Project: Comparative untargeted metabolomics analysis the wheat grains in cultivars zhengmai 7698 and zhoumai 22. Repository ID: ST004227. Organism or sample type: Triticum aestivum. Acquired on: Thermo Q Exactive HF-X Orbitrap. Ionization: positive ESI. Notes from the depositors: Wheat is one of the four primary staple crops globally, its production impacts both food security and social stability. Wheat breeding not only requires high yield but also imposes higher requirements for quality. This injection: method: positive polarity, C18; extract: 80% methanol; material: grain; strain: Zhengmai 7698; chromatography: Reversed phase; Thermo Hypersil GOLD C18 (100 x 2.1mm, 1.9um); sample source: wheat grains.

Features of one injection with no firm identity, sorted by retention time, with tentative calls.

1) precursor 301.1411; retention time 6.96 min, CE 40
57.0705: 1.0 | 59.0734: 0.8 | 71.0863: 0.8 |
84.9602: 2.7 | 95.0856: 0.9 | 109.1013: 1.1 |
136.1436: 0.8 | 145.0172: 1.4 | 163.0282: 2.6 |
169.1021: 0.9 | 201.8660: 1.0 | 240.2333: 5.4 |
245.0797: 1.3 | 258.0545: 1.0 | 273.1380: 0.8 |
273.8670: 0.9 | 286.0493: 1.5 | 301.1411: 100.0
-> Tentative composition C16H22NaO4+. This scan alone may not settle the call.

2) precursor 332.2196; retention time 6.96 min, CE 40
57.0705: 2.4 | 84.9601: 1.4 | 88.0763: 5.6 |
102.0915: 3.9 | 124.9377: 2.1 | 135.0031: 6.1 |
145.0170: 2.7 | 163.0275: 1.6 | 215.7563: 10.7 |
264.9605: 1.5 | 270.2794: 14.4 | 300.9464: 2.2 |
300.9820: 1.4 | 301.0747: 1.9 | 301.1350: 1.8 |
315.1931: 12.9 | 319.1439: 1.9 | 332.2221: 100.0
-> Tentative composition C20H30NO3+.

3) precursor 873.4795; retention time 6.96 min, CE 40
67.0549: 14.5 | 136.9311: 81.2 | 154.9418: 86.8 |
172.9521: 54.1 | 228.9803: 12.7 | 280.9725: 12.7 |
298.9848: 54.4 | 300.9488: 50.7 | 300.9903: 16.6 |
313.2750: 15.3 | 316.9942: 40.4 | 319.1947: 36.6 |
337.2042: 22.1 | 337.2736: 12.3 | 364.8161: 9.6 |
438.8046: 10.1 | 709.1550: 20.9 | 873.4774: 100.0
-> Low-mass fragments fit 67.0549 C5H7+. Formula: undetermined. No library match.

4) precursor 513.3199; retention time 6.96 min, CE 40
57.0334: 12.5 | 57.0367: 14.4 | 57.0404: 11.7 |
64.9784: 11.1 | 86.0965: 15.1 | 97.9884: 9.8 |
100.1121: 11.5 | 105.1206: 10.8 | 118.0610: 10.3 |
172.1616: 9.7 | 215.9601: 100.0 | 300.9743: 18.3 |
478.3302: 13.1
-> Low-mass fragments fit 100.1121 C6H14N+, 86.0965 C5H12N+, 57.0334 C3H5O+. Often a marker: 86.0965 (leucine or isoleucine immonium); isomers are possible. Formula: undetermined. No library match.

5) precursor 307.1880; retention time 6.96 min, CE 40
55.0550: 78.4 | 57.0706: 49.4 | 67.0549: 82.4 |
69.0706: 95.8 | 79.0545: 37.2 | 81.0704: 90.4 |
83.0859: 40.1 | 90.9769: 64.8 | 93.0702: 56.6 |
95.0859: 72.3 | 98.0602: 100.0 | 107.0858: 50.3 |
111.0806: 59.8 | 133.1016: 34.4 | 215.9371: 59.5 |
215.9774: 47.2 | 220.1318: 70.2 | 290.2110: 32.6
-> Tentative composition C16H28NaO4+. Confidence 0.77. The spectrum may be mixed.
Assigned peaks: 55.0550 = C4H7+ | 57.0706 = C4H9+ | 67.0549 = C5H7+ | 69.0706 = C5H9+ | 79.0545 = C6H7+ | 81.0704 = C6H9+ | 83.0859 = C6H11+ | 93.0702 = C7H9+ | 95.0859 = C7H11+ | 107.0858 = C8H11+ | 111.0806 = C7H11O+ | 133.1016 = C10H13+

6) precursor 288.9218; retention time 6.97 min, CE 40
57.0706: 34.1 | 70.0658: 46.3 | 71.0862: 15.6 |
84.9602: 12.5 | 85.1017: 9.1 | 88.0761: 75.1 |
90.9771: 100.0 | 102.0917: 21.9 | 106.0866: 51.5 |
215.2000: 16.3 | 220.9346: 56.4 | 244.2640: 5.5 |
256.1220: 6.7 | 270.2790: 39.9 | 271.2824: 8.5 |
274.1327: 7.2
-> Reads as inorganic or metal-containing ion. This scan alone may not settle the call. Confidence 0.78. The spectrum may be mixed.

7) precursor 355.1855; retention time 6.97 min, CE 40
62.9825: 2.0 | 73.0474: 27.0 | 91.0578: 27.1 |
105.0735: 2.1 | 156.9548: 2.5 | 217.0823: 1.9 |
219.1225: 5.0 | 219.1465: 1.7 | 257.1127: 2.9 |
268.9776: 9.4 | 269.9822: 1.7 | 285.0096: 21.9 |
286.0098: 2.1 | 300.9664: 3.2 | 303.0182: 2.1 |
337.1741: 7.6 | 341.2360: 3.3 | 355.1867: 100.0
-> Likely calcium adduct ion: CaC17H33NO2S+. Confidence 0.83.

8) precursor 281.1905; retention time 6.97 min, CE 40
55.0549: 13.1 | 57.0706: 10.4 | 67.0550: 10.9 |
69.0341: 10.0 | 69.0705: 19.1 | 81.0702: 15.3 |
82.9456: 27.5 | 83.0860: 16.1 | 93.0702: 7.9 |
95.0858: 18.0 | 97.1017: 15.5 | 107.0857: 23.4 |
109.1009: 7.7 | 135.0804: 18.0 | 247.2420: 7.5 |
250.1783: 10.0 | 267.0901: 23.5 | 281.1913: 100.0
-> Low-mass fragments fit 109.1009 C8H13+, 107.0857 C8H11+, 97.1017 C7H13+, 95.0858 C7H11+, 93.0702 C7H9+, 83.0860 C6H11+, 81.0702 C6H9+, 69.0705 C5H9+, 69.0341 C4H5O+, 67.0550 C5H7+, 57.0706 C4H9+, 55.0549 C4H7+. Formula: undetermined. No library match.

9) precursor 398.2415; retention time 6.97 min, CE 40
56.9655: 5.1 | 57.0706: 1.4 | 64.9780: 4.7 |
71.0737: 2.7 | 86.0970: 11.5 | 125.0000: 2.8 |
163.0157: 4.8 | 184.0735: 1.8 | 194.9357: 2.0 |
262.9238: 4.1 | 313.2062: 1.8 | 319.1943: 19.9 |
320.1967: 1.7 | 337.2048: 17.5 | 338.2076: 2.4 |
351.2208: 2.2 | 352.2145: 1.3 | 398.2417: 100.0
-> Low-mass fragments fit 86.0970 C5H12N+, 57.0706 C4H9+. Formula: undetermined. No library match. The spectrum may be mixed.

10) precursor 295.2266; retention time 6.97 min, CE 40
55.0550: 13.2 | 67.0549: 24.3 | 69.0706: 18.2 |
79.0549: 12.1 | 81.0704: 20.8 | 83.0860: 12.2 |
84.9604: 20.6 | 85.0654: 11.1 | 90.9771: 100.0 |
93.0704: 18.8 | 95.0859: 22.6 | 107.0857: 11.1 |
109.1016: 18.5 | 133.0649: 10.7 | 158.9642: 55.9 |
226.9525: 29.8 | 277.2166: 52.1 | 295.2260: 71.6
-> Likely formula C18H30O3 ([M+H]+, ion C18H31O3+). Confidence 0.76. The spectrum may be mixed.
Assigned peaks: 55.0550 = C4H7+ | 67.0549 = C5H7+ | 69.0706 = C5H9+ | 79.0549 = C6H7+ | 81.0704 = C6H9+ | 83.0860 = C6H11+ | 85.0654 = C5H9O+ | 93.0704 = C7H9+ | 95.0859 = C7H11+ | 107.0857 = C8H11+ | 109.1016 = C8H13+ | 133.0649 = C9H9O+ | 277.2166 = C18H29O2+ loss of H2O | 295.2260 = C18H31O3+ precursor

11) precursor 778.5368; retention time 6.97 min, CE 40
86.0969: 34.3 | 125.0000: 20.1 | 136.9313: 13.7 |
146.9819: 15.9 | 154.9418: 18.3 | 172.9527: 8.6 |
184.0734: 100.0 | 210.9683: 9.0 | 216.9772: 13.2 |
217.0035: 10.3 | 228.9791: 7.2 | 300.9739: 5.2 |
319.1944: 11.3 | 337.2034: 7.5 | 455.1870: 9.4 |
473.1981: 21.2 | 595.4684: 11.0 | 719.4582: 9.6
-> Likely formula C44H76NO8P ([M+H]+, ion C44H77NO8P+). Confidence 0.86.
Assigned peaks: 86.0969 = C5H12N+ | 125.0000 = C2H6O4P+ | 184.0734 = C5H15NO4P+ | 216.9772 = C6H4NO6P+• | 319.1944 = C22H25NO+• | 337.2034 = C19H29O5+

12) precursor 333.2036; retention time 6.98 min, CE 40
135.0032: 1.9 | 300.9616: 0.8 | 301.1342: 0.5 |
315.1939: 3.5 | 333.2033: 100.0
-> Tentative composition C18H30NaO4+. Confidence 0.52.
Assigned peaks: 315.1939 = C18H28NaO3+ loss of H2O | 333.2033 = C18H30NaO4+ precursor

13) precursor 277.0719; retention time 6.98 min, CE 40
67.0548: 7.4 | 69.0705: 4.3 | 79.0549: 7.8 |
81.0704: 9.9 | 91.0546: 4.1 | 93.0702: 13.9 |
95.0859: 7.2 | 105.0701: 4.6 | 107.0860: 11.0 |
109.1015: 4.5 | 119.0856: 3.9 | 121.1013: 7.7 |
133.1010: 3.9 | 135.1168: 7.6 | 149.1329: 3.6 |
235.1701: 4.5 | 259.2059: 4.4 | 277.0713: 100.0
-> Low-mass fragments fit 133.1010 C10H13+, 121.1013 C9H13+, 119.0856 C9H11+, 107.0860 C8H11+, 105.0701 C8H9+, 93.0702 C7H9+, 91.0546 C7H7+, 81.0704 C6H9+, 79.0549 C6H7+, 69.0705 C5H9+, 67.0548 C5H7+. Often a marker: 91.0546 (benzyl or tropylium); isomers are possible. Formula: undetermined. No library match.

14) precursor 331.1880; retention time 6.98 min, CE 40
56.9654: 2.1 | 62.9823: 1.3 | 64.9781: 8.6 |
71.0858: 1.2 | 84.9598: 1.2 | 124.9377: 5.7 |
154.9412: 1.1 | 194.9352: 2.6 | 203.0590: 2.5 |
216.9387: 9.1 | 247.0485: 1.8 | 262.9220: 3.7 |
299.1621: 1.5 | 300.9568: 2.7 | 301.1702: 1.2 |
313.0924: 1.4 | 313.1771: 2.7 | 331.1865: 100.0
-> Mass differences fit H2O to 313.1771, CH4O to 299.1621. Low-mass fragments fit 71.0858 C5H11+. Formula: undetermined. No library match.

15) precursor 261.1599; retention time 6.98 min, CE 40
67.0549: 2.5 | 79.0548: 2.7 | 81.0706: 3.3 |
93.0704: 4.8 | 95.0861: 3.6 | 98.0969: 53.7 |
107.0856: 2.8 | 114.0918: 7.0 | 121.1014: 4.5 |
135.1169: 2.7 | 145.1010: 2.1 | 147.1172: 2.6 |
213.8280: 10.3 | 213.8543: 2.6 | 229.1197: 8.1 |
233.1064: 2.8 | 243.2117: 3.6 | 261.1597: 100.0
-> Likely formula C15H20N2O2 ([M+H]+, ion C15H21N2O2+). Confidence 0.75. The spectrum may be mixed.
Assigned peaks: 67.0549 = C5H7+ | 79.0548 = C6H7+ | 81.0706 = C6H9+ | 93.0704 = C7H9+ | 95.0861 = C7H11+ | 98.0969 = C6H12N+ | 107.0856 = C8H11+ | 114.0918 = C6H12NO+ | 121.1014 = C9H13+ | 135.1169 = C10H15+ | 145.1010 = C11H13+ | 147.1172 = C11H15+ | 261.1597 = C15H21N2O2+ precursor
